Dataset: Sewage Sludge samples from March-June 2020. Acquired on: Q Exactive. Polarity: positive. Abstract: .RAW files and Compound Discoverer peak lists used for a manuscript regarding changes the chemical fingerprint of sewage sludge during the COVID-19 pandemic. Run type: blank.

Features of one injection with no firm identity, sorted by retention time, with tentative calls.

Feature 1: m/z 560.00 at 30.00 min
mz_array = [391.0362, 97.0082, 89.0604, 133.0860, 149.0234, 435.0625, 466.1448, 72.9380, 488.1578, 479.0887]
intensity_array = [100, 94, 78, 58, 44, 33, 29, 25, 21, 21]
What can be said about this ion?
Reads as inorganic or metal-containing ion. A better scan would help confirm this.

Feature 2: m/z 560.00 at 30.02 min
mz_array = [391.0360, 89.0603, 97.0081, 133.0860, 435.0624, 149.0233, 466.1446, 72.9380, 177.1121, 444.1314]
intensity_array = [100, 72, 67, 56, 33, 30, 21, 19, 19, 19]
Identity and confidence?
Reads as inorganic or metal-containing ion. A better scan would help confirm this.

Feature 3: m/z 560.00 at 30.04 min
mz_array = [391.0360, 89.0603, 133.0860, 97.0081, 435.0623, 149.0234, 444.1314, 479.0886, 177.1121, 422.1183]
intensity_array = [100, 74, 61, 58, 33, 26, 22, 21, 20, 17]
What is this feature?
Reads as inorganic or metal-containing ion. A better scan would help confirm this.
